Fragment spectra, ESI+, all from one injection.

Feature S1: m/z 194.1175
58.0657[14%] C3H8N+
69.0699[1%]
107.0492[2%]
109.9586[1%]
111.9686[1%]
135.0441[58%] C8H7O2+
136.0478[1%]
149.0598[1%]
160.0462[1%]
194.1177[100%] C11H16NO2+ (precursor)
Assignment: [M]+ of C11H16NO2; best candidate, uncertain: (4-carboxyphenyl)methyl-trimethylazanium, C[N+](C)(C)Cc1ccc(C(=O)O)cc1. Retention 4.4 min.
Candidates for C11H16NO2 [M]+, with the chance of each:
- 0.58 (4-carboxyphenyl)methyl-trimethylazanium, C[N+](C)(C)Cc1ccc(C(=O)O)cc1
- 0.06 (3-carboxyphenyl)methyl-trimethylazanium, C[N+](C)(C)Cc1cccc(C(=O)O)c1
- 0.36 none of these

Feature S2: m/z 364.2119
107.0858[8%] C8H11+
109.1014[10%] C8H13+
133.1011[11%] C10H13+
159.0801[7%] C11H11O+
165.0910[8%] C10H13O2+
171.1160[8%] C13H15+
237.1654[22%]
283.1691[100%] C19H23O2+
329.1744[32%] C20H25O4+
347.1866[8%] C20H27O5+
Assignment: Likely formula C20H26O5 ([M+NH4]+, ion C20H30NO5+). Retention 4.4 min.

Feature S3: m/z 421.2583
93.0699[30%] C7H9+
95.0854[29%] C7H11+
159.1170[30%] C12H15+
339.2319[28%] C23H31O2+
357.2429[34%] C23H33O3+
369.2434[38%]
385.2367[43%] C24H33O4+
387.2529[45%]
403.2459[49%]
405.2632[100%]
Assignment: The ion is C24H37O6+. Retention 4.5 min.

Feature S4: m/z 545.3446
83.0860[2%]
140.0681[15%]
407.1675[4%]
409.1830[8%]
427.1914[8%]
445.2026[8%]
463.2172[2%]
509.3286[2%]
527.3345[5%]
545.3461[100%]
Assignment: Ion formula probably C30H50NaO7+. Retention 4.5 min.

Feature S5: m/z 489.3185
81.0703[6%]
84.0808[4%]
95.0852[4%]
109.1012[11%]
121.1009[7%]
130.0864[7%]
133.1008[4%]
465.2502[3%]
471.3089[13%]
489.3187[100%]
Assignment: Precursor loses H2O to 471.3089. Small ions: 133.1008 C10H13+, 130.0864 C6H12NO2+, 121.1009 C9H13+, 109.1012 C8H13+, 95.0852 C7H11+, 84.0808 C5H10N+, 81.0703 C6H9+. Commonly read as 84.0808 (lysine or pipecolate immonium), though other structures fit. No confident formula. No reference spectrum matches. Retention 4.6 min.

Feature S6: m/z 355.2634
81.0701[22%] C6H9+
95.0854[17%] C7H11+
121.1013[15%] C9H13+
145.1011[19%] C11H13+
159.1173[33%] C12H15+
161.1327[15%] C12H17+
213.1640[19%] C16H21+
337.1766[38%]
337.2536[15%] C24H33O+
355.2651[100%] C24H35O2+ (precursor)
Assignment: Likely formula C24H38O4 ([M+H-2H2O]+, ion C24H35O2+). Likely class: Steroids and steroid derivatives. Retention 4.4 min.
Candidates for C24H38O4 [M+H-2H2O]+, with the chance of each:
- 0.05 3beta,6beta-Dihydroxychol-4-en-24-oic Acid, CC(CCC(=O)O)C1CCC2C3CC(O)C4=CC(O)CCC4(C)C3CCC12C
- 0.05 3beta,7beta-Dihydroxychol-5-en-24-oic Acid, CC(CCC(=O)O)C1CCC2C3C(O)C=C4CC(O)CCC4(C)C3CCC12C
- 0.90 none of these

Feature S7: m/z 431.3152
81.0701[52%] C6H9+
95.0856[56%] C7H11+
107.0856[48%] C8H11+
109.1013[41%] C8H13+
121.1015[66%] C9H13+
147.1171[70%] C11H15+
159.1166[44%] C12H15+
165.1275[45%] C11H17O+
395.3007[55%]
413.3112[100%]
Assignment: The ion is C27H43O4+. Likely class: Steroids and steroid derivatives. Retention 4.7 min.

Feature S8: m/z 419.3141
93.0700[52%] C7H9+
95.0855[79%] C7H11+
107.0857[54%] C8H11+
109.1013[69%] C8H13+
121.0649[63%] C8H9O+
133.1011[54%] C10H13+
135.1169[100%] C10H15+
147.1167[51%] C11H15+
153.1276[51%] C10H17O+
401.2306[54%]
Assignment: Likely formula C26H42O4 ([M+H]+, ion C26H43O4+). This scan alone may not settle the call. Retention 4.4 min.
Candidates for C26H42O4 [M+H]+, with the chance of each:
- 0.37 Maxacalcitol, C=C1C(=CC=C2CCCC3(C)C2CCC3C(C)OCCC(C)(C)O)CC(O)CC1O
- 0.05 CC(=O)OC1CCC2(C)C(CCC3C2CCC2(C)C(C(C)CCC(=O)O)CCC32)C1
- 0.03 CC=C1C(O)C2C(CCC3(C)C(C(C)CCC(=O)O)CCC23)C2(C)CCC(O)CC12
- 0.55 none of these

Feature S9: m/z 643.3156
126.0914[24%] C7H12NO+
150.0913[65%] C9H12NO+
210.0585[22%] C10H12NO2S+
275.1750[79%] C16H23N2O2+
303.1698[17%] C17H23N2O3+
335.1421[32%]
375.1373[68%] C19H23N2O4S+
440.1994[17%] C24H30N3O3S+
500.2210[100%] C26H34N3O5S+
643.3164[22%] C33H47N4O7S+ (precursor)
Assignment: Likely formula C33H46N4O7S ([M+H]+, ion C33H47N4O7S+). Retention 4.5 min.

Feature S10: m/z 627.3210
126.0914[21%] C7H12NO+
150.0914[96%] C9H12NO+
166.0685[30%] C9H12NS+
168.0481[22%] C8H10NOS+
168.1022[22%] C9H14NO2+
210.0583[28%] C10H12NO2S+
233.1647[17%] C14H21N2O+
275.1753[100%] C16H23N2O2+
293.1855[46%] C16H25N2O3+
335.1424[38%]
Assignment: Ion formula probably C33H47N4O6S+. Retention 4.6 min.

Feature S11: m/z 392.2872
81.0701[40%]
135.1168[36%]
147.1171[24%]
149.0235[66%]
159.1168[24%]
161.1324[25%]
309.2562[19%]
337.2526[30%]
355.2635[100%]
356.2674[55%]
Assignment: Likely formula C24H38O4 ([M+H]+, ion C24H39O4+). Likely class: Steroids and steroid derivatives. The selected precursor is its M+1 isotope peak. Retention 4.4 min.

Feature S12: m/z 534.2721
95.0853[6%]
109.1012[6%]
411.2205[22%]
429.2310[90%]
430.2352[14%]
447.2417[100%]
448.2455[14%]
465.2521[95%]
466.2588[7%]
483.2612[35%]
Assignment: Small ions: 109.1012 C8H13+, 95.0853 C7H11+. Ranked ion formulas (unconfirmed): C32H37N3NaO3+ (score 0.10, explains 84%). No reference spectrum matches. Retention 4.3 min.

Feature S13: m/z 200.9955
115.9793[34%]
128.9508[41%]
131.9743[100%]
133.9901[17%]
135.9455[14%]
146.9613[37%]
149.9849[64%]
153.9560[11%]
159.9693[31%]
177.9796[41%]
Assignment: Reads as inorganic or metal-containing ion. Retention 4.7 min.

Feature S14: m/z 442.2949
72.0811[37%] C4H10N+
81.0699[2%] C6H9+
91.0543[22%] C7H7+
97.1012[5%] C7H13+
116.1071[2%] C6H14NO+
143.1067[2%] C8H15O2+
300.1956[2%] C19H26NO2+
350.2327[16%] C20H32NO4+
351.2356[2%]
442.2953[100%] C27H40NO4+ (precursor)
Assignment: Ion formula probably C27H40NO4+. Retention 4.6 min.
Candidates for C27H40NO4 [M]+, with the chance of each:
- 0.12 CC(C)(CC(C)(C)c1ccc(OCCOCC[N+](C)(C)Cc2ccccc2)cc1)C(=O)O (in silico)
- 0.88 none of these

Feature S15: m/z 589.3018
140.0684[8%]
269.1289[2%]
297.1226[68%] C17H17N2O3+
297.1559[2%]
298.1264[5%]
404.1973[2%]
446.2073[1%]
464.2181[100%] C26H30N3O5+
465.2217[14%]
589.3029[26%] C33H41N4O6+ (precursor)
Assignment: Likely formula C33H40N4O6 ([M+H]+, ion C33H41N4O6+). Likely class: Tetrapyrroles and derivatives. Retention 4.4 min.
Candidates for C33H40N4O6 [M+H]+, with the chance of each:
- 0.44 C=CC1=C(C)C(C=c2[nH]c(=Cc3[nH]c(CC4NC(=O)C(C)C4CC)c(C)c3CCC(=O)O)c(CCC(=O)O)c2C)=NC1=O
- 0.56 none of these

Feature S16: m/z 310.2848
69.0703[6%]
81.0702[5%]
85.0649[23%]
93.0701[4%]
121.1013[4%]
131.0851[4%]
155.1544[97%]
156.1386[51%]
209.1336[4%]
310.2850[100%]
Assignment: Ranked ion formulas (unconfirmed): C18H36N3O+ (score 0.81, explains 90%). The first would be C18H35N3O as [M+H]+. If C18H36N3O+: assigned ions: 156.1386 C9H18NO+, 155.1544 C9H19N2+, 131.0851 C10H11+, 85.0649 C5H9O+, 81.0702 C6H9+, 69.0703 C5H9+. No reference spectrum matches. Retention 4.4 min.

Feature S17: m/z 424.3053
227.1436[9%] C16H19O+
235.1481[11%]
245.1536[12%]
253.1588[11%]
271.1693[18%]
317.2263[16%]
335.2368[49%] C24H31O+
353.2477[100%] C24H33O2+
371.2582[49%] C24H35O3+
389.2681[20%] C24H37O4+
Assignment: [M+NH4]+ of C24H38O5; best candidate, uncertain: 7-Ketodeoxycholic acid, CC(CCC(=O)O)C1CCC2C3C(=O)CC4CC(O)CCC4(C)C3CC(O)C12C. Likely class: Steroids and steroid derivatives. Retention 4.6 min.
Candidates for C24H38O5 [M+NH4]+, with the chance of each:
- 0.66 7-Ketodeoxycholic acid, CC(CCC(=O)O)C1CCC2C3C(=O)CC4CC(O)CCC4(C)C3CC(O)C12C
- 0.34 none of these

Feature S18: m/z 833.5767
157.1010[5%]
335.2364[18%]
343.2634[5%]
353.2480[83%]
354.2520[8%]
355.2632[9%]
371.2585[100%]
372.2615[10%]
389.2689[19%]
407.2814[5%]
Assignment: Small ions: 157.1010 C12H13+. No confident formula. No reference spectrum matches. Retention 4.3 min.

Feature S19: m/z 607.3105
136.1122[7%] C9H14N+
140.0680[13%]
148.0757[19%] C9H10NO+
166.0863[100%] C9H12NO2+
168.1019[2%]
180.1016[11%] C10H14NO2+
273.1596[3%]
291.1715[23%] C16H23N2O3+
301.1527[3%]
607.3163[2%] C33H43N4O7+ (precursor)
Assignment: Ion formula probably C33H43N4O7+. Likely class: Tetrapyrroles and derivatives. This scan alone may not settle the call. Retention 4.5 min.

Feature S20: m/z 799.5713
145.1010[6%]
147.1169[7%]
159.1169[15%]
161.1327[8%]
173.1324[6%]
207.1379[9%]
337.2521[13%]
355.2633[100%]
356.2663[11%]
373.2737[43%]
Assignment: Small ions: 173.1324 C13H17+, 161.1327 C12H17+, 159.1169 C12H15+, 147.1169 C11H15+, 145.1010 C11H13+. No confident formula. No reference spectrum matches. Retention 4.6 min.

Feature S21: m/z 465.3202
81.0700[29%] C6H9+
93.0700[21%] C7H9+
95.0854[37%] C7H11+
105.0698[20%] C8H9+
107.0855[27%] C8H11+
109.1011[32%] C8H13+
119.0857[22%] C9H11+
121.0648[100%] C8H9O+
411.2881[26%] C27H39O3+
429.2987[28%] C27H41O4+
Assignment: Ion formula probably C27H45O6+. Retention 4.4 min.

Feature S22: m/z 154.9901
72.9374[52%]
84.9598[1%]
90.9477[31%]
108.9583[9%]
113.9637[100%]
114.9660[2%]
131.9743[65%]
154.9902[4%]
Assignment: Reads as inorganic or metal-containing ion. Retention 4.7 min.

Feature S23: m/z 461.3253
69.0702[46%] C5H9+
81.0699[65%] C6H9+
95.0852[63%] C7H11+
107.0855[46%] C8H11+
109.1012[72%] C8H13+
119.0854[45%] C9H11+
121.1013[41%] C9H13+
133.1012[40%] C10H13+
425.3055[45%] C28H41O3+
443.3221[100%]
Assignment: Ion formula probably C28H45O5+. Retention 4.6 min.

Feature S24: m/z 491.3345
81.0699[9%] C6H9+
95.0855[10%] C7H11+
107.0856[10%] C8H11+
109.1013[10%] C8H13+
133.1010[10%] C10H13+
159.1169[5%] C12H15+
167.1069[4%] C10H15O2+
455.3181[4%]
473.3257[5%] C27H46NaO5+
491.3348[100%] C27H48NaO6+ (precursor)
Assignment: Ion formula probably C27H48NaO6+. Retention 4.5 min.

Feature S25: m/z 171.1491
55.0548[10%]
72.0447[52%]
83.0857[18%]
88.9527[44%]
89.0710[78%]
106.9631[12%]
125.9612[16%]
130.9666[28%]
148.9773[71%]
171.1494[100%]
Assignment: The ion is C9H19N2O+. Retention 4.4 min.

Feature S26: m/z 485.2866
95.0853[6%] C7H11+
107.0854[6%] C8H11+
109.1010[7%] C8H13+
133.1007[5%] C10H13+
353.2466[9%]
371.2546[8%] C22H36NaO3+
389.2672[3%]
395.2960[5%]
467.2744[10%]
485.2853[100%] C27H42NaO6+ (precursor)
Assignment: Likely formula C27H42O6 ([M+Na]+, ion C27H42NaO6+). Retention 4.3 min.

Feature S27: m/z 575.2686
91.0543[80%] C7H7+ benzyl/tropylium
101.0710[15%] C4H9N2O+
134.0965[67%] C9H12N+ (*CCNCc1ccccc1)
160.0428[13%] C6H10NO2S+ (*C1NC(C(=O)O)C(C)(C)S1)
217.0644[23%]
220.0431[10%] C11H10NO2S+
241.1701[45%] C16H21N2+ (*N(CCNCc1ccccc1)Cc1ccccc1)
309.1592[100%]
416.2336[36%] C26H30N3O2+ (*C(NC(=O)Cc1ccccc1)C(=O)N(CCNCc1ccccc1)Cc1ccccc1)
575.2672[19%] C32H39N4O4S+ (precursor)
Assignment: Likely CC1(C)SC(C(NC(=O)Cc2ccccc2)C(=O)N(CCNCc2ccccc2)Cc2ccccc2)NC1C(=O)O (C32H38N4O4S, [M+H]+). Likely class: Carboxylic acids and derivatives. Retention 4.4 min.
Candidates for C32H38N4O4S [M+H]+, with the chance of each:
- 0.75 CC1(C)SC(C(NC(=O)Cc2ccccc2)C(=O)N(CCNCc2ccccc2)Cc2ccccc2)NC1C(=O)O
- 0.25 none of these

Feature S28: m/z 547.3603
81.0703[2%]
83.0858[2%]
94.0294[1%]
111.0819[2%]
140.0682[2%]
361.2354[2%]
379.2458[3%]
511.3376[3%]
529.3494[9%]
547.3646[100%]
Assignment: Precursor loses H2O to 529.3494. Small ions: 94.0294 C5H4NO+, 83.0858 C6H11+, 81.0703 C6H9+. No confident formula. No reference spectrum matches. Retention 4.5 min.

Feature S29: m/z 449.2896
95.0856[59%] C7H11+
107.0856[95%] C8H11+
121.0648[73%] C8H9O+
153.0911[99%] C9H13O2+
185.1324[69%] C14H17+
199.1478[70%] C15H19+
353.2491[52%] C24H33O2+
395.2525[76%]
413.2614[100%]
431.2699[55%]
Assignment: The ion is C26H41O6+. Retention 4.4 min.

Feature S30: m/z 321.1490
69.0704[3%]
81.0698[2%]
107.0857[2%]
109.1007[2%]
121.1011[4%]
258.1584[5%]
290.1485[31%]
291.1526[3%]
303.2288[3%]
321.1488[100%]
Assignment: Small ions: 121.1011 C9H13+, 109.1007 C8H13+, 107.0857 C8H11+, 81.0698 C6H9+, 69.0704 C5H9+. No confident formula. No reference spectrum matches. Retention 4.7 min.

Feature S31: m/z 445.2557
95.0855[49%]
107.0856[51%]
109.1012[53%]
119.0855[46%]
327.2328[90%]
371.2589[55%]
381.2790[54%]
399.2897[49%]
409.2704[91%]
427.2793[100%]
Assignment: Small ions: 119.0855 C9H11+, 109.1012 C8H13+, 107.0856 C8H11+, 95.0855 C7H11+. No confident formula. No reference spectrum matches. Retention 4.6 min.

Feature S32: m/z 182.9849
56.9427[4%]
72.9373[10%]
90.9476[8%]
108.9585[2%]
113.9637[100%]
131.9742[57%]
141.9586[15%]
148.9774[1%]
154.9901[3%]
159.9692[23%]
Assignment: Reads as inorganic or metal-containing ion. Retention 4.5 min.

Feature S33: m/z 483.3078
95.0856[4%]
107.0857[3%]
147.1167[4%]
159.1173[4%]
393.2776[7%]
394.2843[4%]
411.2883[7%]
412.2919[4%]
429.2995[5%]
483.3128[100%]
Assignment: Ranked ion formulas (unconfirmed): C23H48O8P+ (score 0.78, explains 91%); C28H44NaO5+ (score 0.12, explains 91%). The first would be C23H47O8P as [M+H]+. If C23H48O8P+: main product ions: 429.2995 C20H46O7P+, 411.2883 C20H44O6P+, 393.2776 C20H42O5P+, 159.1173 C12H15+, 147.1167 C11H15+, 107.0857 C8H11+, 95.0856 C7H11+. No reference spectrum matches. Retention 4.4 min.

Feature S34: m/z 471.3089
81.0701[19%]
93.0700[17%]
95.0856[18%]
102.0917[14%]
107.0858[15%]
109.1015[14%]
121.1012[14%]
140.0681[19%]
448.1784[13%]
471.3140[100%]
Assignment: Small ions: 121.1012 C9H13+, 109.1015 C8H13+, 107.0858 C8H11+, 102.0917 C5H12NO+, 95.0856 C7H11+, 93.0700 C7H9+, 81.0701 C6H9+. No confident formula. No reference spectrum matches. Retention 4.4 min.

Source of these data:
Sample origin: Rattus norvegicus
Mass spectrometer: maXis
Preparation in this study: Fecal pellets (50 mg) extracted in 50% MeOH with bead homogenization, lyophilized and resuspended. Kinetex C18 UHPLC with a water/acetonitrile formic acid gradient, positive ESI, data-dependent MS/MS.
Material: feces
Method: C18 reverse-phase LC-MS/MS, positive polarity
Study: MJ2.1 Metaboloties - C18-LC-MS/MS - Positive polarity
